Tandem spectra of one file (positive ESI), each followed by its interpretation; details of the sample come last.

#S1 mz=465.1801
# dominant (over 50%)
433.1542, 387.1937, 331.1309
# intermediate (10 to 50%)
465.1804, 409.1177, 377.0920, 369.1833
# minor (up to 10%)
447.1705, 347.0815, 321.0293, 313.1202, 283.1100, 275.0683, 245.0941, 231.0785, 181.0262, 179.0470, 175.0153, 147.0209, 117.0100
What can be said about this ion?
Precursor loses CH4O to 433.1542, C4H8 to 409.1177. Candidate ion formulas, none certain: C20H35O8P2+ (score 0.81, explains 100%). Top candidate: [M+H]+ of C20H34O8P2. Assuming C20H35O8P2+: assigned ions: 447.1705 C20H33O7P2+, 433.1542 C19H31O7P2+, 409.1177 C16H27O8P2+, 377.0920 C15H23O7P2+, 369.1833 C19H30O5P+, 321.0293 C11H15O7P2+, 313.1202 C15H22O5P+, 181.0262 C5H10O5P+. Retention 253 s.

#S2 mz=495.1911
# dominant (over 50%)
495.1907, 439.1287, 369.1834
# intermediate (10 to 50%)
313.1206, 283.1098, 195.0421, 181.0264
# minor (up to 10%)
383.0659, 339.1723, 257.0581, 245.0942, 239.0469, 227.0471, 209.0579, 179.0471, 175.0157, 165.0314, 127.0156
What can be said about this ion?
Precursor loses C4H8 to 439.1287. Candidate ion formulas, none certain: C21H37O9P2+ (score 0.84, explains 100%). Top candidate: [M+H]+ of C21H36O9P2. Assuming C21H37O9P2+: fragments: 439.1287 C17H29O9P2+, 383.0659 C13H21O9P2+, 369.1834 C19H30O5P+, 313.1206 C15H22O5P+, 283.1098 C14H20O4P+, 227.0471 C10H12O4P+, 209.0579 C7H14O5P+, 195.0421 C6H12O5P+, 181.0264 C5H10O5P+, 179.0471 C6H12O4P+, 127.0156 C2H8O4P+. Retention 248 s.

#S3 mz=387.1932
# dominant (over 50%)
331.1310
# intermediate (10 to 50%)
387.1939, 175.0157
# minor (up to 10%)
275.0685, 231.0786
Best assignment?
Precursor loses C4H8 to 331.1310. Candidate ion formulas, none certain: C19H32O6P+ (score 0.61, explains 100%); C24H28NaO3+ (score 0.10, explains 100%). Top candidate: [M+H]+ of C19H31O6P. Assuming C19H32O6P+: fragments: 331.1310 C15H24O6P+, 275.0685 C11H16O6P+, 231.0786 C10H16O4P+, 175.0157 C6H8O4P+. Retention 258 s.

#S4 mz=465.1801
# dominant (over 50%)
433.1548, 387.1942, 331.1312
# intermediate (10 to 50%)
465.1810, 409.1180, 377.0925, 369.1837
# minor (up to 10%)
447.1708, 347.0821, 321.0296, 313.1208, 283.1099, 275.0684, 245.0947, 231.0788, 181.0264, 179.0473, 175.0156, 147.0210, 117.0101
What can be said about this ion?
Precursor loses CH4O to 433.1548, C4H8 to 409.1180. Candidate ion formulas, none certain: C20H35O8P2+ (score 0.79, explains 100%). Top candidate: [M+H]+ of C20H34O8P2. Assuming C20H35O8P2+: fragment formulas: 447.1708 C20H33O7P2+, 433.1548 C19H31O7P2+, 409.1180 C16H27O8P2+, 377.0925 C15H23O7P2+, 369.1837 C19H30O5P+, 321.0296 C11H15O7P2+, 313.1208 C15H22O5P+, 181.0264 C5H10O5P+. Retention 262 s.

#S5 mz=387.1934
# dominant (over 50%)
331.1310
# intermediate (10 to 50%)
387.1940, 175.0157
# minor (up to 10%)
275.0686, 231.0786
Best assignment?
Precursor loses C4H8 to 331.1310. Candidate ion formulas, none certain: C19H32O6P+ (score 0.60, explains 100%); C24H28NaO3+ (score 0.09, explains 100%). Assuming C19H32O6P+: fragments: 331.1310 C15H24O6P+, 275.0686 C11H16O6P+, 231.0786 C10H16O4P+, 175.0157 C6H8O4P+. Retention 250 s.

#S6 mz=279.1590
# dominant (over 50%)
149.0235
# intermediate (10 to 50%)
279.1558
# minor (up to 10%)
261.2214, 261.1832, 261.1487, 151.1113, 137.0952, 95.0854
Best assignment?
Ion C16H23O4+, likely [M+H]+ of C16H22O4; structure open. Class: Benzene and substituted derivatives. A better scan would help confirm this. Estimated probability 0.85. Retention 254 s.
Structure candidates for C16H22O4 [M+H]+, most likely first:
  Dibutyl phthalate, CCCCOC(=O)c1ccccc1C(=O)OCCCC, p=0.10
  Octyl hydrogen phthalate, CCCCCCCCOC(=O)c1ccccc1C(=O)O, p=0.03
  Diisobutyl phthalate, CC(C)COC(=O)c1ccccc1C(=O)OCC(C)C, p=0.03
  none of these, p=0.84
Peak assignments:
  149.0235 C8H5O3+ loss of C8H18O

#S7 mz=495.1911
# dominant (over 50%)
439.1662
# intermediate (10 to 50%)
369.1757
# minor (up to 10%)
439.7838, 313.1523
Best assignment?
Candidate ion formulas, none certain: C22H31N4O7S+ (score 0.10, explains 85%). Retention 248 s.

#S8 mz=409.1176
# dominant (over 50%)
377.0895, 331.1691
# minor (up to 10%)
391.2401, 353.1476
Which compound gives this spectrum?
Likely metal adduct ion. A better scan would help confirm this. Estimated probability 0.79. Retention 257 s.

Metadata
Source: Homo sapiens
MS platform: LTQ Velos ETD
This injection: method: LC-MS/MS lipidomics, positive mode; material: cerebrospinal fluid; clinical group: reference population, no known metabolic disease
Data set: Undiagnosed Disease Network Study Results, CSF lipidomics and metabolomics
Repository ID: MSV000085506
